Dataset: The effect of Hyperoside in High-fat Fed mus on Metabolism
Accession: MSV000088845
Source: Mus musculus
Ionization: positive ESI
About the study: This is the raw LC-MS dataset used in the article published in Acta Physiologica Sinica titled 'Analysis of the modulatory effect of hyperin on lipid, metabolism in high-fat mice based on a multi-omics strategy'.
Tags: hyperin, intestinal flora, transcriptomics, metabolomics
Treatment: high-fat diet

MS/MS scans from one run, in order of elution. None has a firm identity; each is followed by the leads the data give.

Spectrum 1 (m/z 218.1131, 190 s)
70.066	439	C4H8N+
74.061	322	C3H8NO+
75.064	122
86.097	160	C5H12N+
113.071	152	C5H9N2O+
114.055	565	C5H8NO2+
115.087	176	C5H11N2O+
116.071	927	C5H10NO2+
117.074	606
155.081	87	C7H11N2O2+ loss of CH5NO2
159.076	999	C6H11N2O3+ loss of C2H5NO
183.076	80	C8H11N2O3+ loss of H2O + NH3
200.128	154
201.087	192	C8H13N2O4+ loss of NH3
Best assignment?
[M+H]+ of C8H15N3O4; a weak lead is Acetylcitrulline, CC(=O)NC(CCCNC(N)=O)C(=O)O or something close to it. Class: Carboxylic acids and derivatives.
Chance of each structure for C8H15N3O4 [M+H]+: Acetylcitrulline, CC(=O)NC(CCCNC(N)=O)C(=O)O 0.23; something else 0.77

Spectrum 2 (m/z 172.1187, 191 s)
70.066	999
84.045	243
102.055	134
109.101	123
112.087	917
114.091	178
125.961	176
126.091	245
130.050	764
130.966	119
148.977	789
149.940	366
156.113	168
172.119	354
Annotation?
C6H14N5O+; most likely C6H13N5O as [M+H]+. No structure assigned.

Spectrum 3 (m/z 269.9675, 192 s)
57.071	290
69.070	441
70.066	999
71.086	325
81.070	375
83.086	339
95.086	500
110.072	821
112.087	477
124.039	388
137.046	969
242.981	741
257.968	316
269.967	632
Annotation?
No formula scored well. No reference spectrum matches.

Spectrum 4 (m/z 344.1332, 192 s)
123.044	236	C7H7O2+
136.076	116	C8H10NO+
144.065	269	C6H10NO3+
148.075	187	C9H10NO+
162.076	999	C6H12NO4+
165.054	474	C9H9O3+
182.081	282	C9H12NO3+
194.080	216
212.103	215
269.058	413
280.117	506	C14H18NO5+ loss of CH2O2 + H2O
308.112	575	C15H18NO6+ loss of 2 H2O
326.080	787
326.122	437	C15H20NO7+ loss of H2O
Which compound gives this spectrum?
[M+H]+ of C15H21NO8; a weak lead is N-Fructosyl tyrosine, O=C(O)C(Cc1ccc(O)cc1)NCC1(O)OC(CO)C(O)C1O or something close to it. Class: Carboxylic acids and derivatives.
Chance of each structure for C15H21NO8 [M+H]+: N-Fructosyl tyrosine, O=C(O)C(Cc1ccc(O)cc1)NCC1(O)OC(CO)C(O)C1O 0.07; N-(1-deoxy-fructopyranos-1-yl)-tyrosine betaine, O=C(O)C(Cc1ccc(O)cc1)NCC1(O)OCC(O)C(O)C1O 0.07; something else 0.86

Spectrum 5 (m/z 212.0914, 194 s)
70.066	310	C4H8N+
84.081	101	C5H10N+
87.044	294	C4H7O2+
108.045	139	C6H6NO+
110.060	99	C6H8NO+
116.071	73	C5H10NO2+ loss of C5H4O2
126.055	297	C6H8NO2+ loss of C4H6O2
141.001	63
152.071	67	C8H10NO2+ loss of C2H4O2
168.065	53	C8H10NO3+ loss of C2H4O
184.097	46	C9H14NO3+ loss of CO
194.081	220	C10H12NO3+ loss of H2O
195.113	432
212.091	999	C10H14NO4+ precursor
Best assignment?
Composition C10H14NO4+; not identified further.

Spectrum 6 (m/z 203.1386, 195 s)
60.045	169	C2H6NO+
84.045	109	C4H6NO+
84.081	530	C5H10N+
102.091	279	C5H12NO+
115.087	180	C5H11N2O+ loss of C4H8O2
126.055	364	C6H8NO2+ loss of C3H11NO
129.102	212	C6H13N2O+ loss of C3H6O2
134.081	142	C5H12NO3+ loss of C4H7N
138.055	198
140.107	999	C8H14NO+ loss of CH5NO2
144.065	171	C6H10NO3+ loss of C3H9N
144.102	111	C7H14NO2+ loss of C2H5NO
158.129	444
203.138	310	C9H19N2O3+ precursor
What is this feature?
C9H19N2O3+; most likely C9H18N2O3 as [M+H]+. No structure assigned. Class: Carboxylic acids and derivatives.

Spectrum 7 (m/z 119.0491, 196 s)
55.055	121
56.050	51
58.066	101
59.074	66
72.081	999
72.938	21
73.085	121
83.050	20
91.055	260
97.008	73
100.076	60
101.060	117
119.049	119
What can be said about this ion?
Ion formula probably C8H7O+. This spectrum alone may not be enough to confirm it.

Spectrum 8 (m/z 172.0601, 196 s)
70.066	49	C4H8N+
72.045	85	C3H6NO+
84.045	316	C4H6NO+ loss of C3H4O3
89.071	150
102.055	230	C4H8NO2+ loss of C3H2O2
109.101	71
125.961	132
126.055	46	C6H8NO2+ loss of CH2O2
126.091	64
130.050	999	C5H8NO3+ loss of C2H2O
130.966	106
139.018	80
148.977	659
149.940	197
Annotation?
[M+H-H2O]+ of C7H11NO5; best candidate, uncertain: N-acetyl-dl-glutamic acid, CC(=O)NC(CCC(=O)O)C(=O)O. Class: Carboxylic acids and derivatives.
Chance of each structure for C7H11NO5 [M+H-H2O]+: N-acetyl-dl-glutamic acid, CC(=O)NC(CCC(=O)O)C(=O)O 0.63; something else 0.37

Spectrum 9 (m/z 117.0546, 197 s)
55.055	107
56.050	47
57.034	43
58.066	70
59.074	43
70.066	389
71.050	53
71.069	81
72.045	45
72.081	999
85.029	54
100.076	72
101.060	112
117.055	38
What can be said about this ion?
Low-mass fragments fit 101.060 C5H9O2+. No formula scored well. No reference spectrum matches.

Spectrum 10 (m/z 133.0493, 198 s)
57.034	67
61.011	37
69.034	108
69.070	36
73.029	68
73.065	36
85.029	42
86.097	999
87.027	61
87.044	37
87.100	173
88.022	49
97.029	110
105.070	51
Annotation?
Mass differences fit 2 H2O to 97.029, CH2O2 + H2O to 69.034. No formula scored well. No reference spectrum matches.

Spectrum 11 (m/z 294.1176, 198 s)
72.081	217	C4H10N+
84.045	53	C4H6NO+
86.097	24
96.045	26
97.029	49	C5H5O2+
98.060	52	C5H8NO+
126.055	311	C6H8NO2+
138.055	999	C7H8NO2+
144.065	255	C6H10NO3+
144.102	127	C7H14NO2+
168.065	200	C8H10NO3+
186.076	159	C8H12NO4+
206.117	280
277.190	108
What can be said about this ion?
Likely N-Acetylmuramic Acid, CC(=O)NC1C(O)OC(CO)C(O)C1OC(C)C(=O)O or a close isomer (C11H19NO8, [M+H]+). Class: Organooxygen compounds.
Chance of each structure for C11H19NO8 [M+H]+: N-Acetylmuramic Acid, CC(=O)NC1C(O)OC(CO)C(O)C1OC(C)C(=O)O 0.61; something else 0.39

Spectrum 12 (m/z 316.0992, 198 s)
70.066	96	C4H8N+
84.081	80	C5H10N+
90.934	58
113.021	86	C3H6NaO3+
116.070	63	C5H10NO2+
150.091	90	C9H12NO+
154.050	58	C7H8NO3+
166.085	86
194.008	58
208.057	286	C8H11NNaO4+
226.068	301	C8H13NNaO5+ loss of C3H6O3
244.079	315	C8H15NNaO6+ loss of C3H4O2
298.090	201	C11H17NNaO7+ loss of H2O
316.100	999	C11H19NNaO8+ precursor
What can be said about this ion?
Likely N-Acetylmuramic Acid, CC(=O)NC1C(O)OC(CO)C(O)C1OC(C)C(=O)O (C11H19NO8, [M+Na]+). Class: Organooxygen compounds.
Chance of each structure for C11H19NO8 [M+Na]+: N-Acetylmuramic Acid, CC(=O)NC1C(O)OC(CO)C(O)C1OC(C)C(=O)O 0.87; something else 0.13

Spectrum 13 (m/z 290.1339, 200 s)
72.081	343	C4H10N+
84.081	152	C5H10N+
96.081	163	C6H10N+
128.070	83	C6H10NO2+
129.102	999	C6H13N2O+
130.050	52	C5H8NO3+
130.086	57	C6H12NO2+
142.050	45	C6H8NO3+
143.118	192	C7H15N2O+
157.097	63	C7H13N2O2+
272.115	236
273.125	77
What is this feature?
Ion formula probably C11H20N3O6+.
Chance of each structure for C11H19N3O6 [M+H]+: Gly-Val-Asp, CC(C)C(NC(=O)CN)C(=O)NC(CC(=O)O)C(=O)O 0.29; something else 0.71

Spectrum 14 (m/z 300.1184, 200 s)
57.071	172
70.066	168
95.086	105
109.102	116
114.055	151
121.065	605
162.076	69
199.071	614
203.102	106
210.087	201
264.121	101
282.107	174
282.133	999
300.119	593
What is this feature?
Low-mass fragments fit 162.076 C6H12NO4+, 121.065 C8H9O+, 114.055 C5H8NO2+, 95.086 C7H11+. No formula scored well. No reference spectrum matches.

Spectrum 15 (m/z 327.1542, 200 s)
57.071	203	C4H9+
70.066	96	C4H8N+
71.086	97	C5H11+
84.081	65	C5H10N+
89.060	172	C4H9O2+
98.984	224
103.075	51	C5H11O2+
111.081	56	C7H11O+
121.065	261	C8H9O+
140.826	51
156.076	65
309.145	191	C15H21N2O5+ loss of H2O
309.254	80
327.155	999	C15H23N2O6+ precursor
Which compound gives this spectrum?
Ion formula probably C15H23N2O6+.

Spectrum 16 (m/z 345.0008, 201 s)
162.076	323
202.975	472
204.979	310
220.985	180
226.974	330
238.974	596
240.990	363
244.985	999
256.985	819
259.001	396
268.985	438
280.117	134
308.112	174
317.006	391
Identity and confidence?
Likely inorganic or metal-containing ion.

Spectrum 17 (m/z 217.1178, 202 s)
70.066	67	C4H8N+
74.061	343	C3H8NO+
84.081	25
89.060	44	C4H9O2+
101.060	31
111.044	118	C6H7O2+
114.055	25
116.071	999	C5H10NO2+
129.055	51	C6H9O3+ loss of C3H8N2O
154.086	57	C8H12NO2+ loss of CH5NO2
155.070	204	C8H11O3+ loss of CH6N2O
173.081	215	C8H13O4+ loss of CH4N2
199.110	49
217.119	131	C9H17N2O4+ precursor
Identity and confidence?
[M+H]+ of C9H16N2O4; a weak lead is H-thr-pro-oh, CC(O)C(N)C(=O)N1CCCC1C(=O)O or something close to it. Class: Carboxylic acids and derivatives.
Chance of each structure for C9H16N2O4 [M+H]+: H-thr-pro-oh, CC(O)C(N)C(=O)N1CCCC1C(=O)O 0.56; something else 0.44

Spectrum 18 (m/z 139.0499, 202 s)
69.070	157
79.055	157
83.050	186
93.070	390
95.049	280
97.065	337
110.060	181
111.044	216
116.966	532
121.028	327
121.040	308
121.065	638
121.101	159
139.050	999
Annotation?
C6H7N2O2+; most likely C6H6N2O2 as [M+H]+. No structure assigned.

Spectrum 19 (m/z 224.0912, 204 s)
58.066	105	C3H8N+
93.070	116	C7H9+
121.065	128	C8H9O+
155.974	163
156.983	82
159.969	155
161.059	144	C10H9O2+ loss of CH5NO2
165.054	471	C9H9O3+ loss of C2H5NO
177.956	175
178.086	978	C10H12NO2+ loss of CH2O2
180.102	212	C10H14NO2+ loss of CO2
200.972	170
207.008	92
224.091	999	C11H14NO4+ precursor
Which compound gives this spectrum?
C11H14NO4+; most likely C11H13NO4 as [M+H]+. No structure assigned. Class: Carboxylic acids and derivatives.

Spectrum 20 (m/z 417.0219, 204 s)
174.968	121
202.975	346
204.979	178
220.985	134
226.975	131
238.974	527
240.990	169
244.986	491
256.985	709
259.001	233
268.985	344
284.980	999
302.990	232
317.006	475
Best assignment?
Likely inorganic or metal-containing ion.

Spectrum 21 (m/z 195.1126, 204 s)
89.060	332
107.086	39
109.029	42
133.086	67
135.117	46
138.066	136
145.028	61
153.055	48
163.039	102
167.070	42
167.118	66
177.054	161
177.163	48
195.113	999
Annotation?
Ion formula probably C10H15N2O2+.

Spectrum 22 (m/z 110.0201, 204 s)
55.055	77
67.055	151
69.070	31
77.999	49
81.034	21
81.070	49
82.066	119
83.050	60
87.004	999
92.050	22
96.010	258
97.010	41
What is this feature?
No formula scored well. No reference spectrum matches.

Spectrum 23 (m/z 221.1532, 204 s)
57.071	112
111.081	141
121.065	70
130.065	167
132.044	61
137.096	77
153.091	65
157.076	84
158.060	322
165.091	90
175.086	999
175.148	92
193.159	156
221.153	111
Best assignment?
Ion formula probably C14H21O2+. Some main peaks are unassigned, so the spectrum may be mixed.

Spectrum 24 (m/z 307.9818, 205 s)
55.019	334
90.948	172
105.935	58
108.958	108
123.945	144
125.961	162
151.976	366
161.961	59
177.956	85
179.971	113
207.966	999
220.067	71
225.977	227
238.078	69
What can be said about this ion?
Likely inorganic or metal-containing ion.

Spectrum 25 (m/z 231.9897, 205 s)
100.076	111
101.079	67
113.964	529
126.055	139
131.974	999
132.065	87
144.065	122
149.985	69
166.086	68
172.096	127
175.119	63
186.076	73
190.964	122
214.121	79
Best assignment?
No formula scored well. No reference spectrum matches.

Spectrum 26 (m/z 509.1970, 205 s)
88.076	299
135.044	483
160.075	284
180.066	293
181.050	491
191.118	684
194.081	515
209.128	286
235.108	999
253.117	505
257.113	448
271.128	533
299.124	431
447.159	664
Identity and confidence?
Low-mass fragments fit 160.075 C10H10NO+, 88.076 C4H10NO+. No formula scored well. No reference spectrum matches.

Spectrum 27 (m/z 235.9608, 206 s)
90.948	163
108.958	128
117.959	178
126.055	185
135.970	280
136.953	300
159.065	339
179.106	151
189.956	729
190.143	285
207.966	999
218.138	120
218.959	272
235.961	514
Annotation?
Likely inorganic or metal-containing ion.

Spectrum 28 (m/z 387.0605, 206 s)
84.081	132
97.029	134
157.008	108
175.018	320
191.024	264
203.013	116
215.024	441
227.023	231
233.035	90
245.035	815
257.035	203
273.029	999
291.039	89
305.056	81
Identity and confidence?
Low-mass fragments fit 97.029 C5H5O2+, 84.081 C5H10N+. Candidate ion formulas, none certain: C19H13F2N2O3S+ 0.22; C13H17N4O6P2+ 0.10. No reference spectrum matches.

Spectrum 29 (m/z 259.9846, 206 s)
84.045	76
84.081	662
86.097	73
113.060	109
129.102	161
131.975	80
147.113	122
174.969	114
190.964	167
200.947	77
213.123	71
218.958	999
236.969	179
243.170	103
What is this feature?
No formula scored well. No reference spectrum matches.
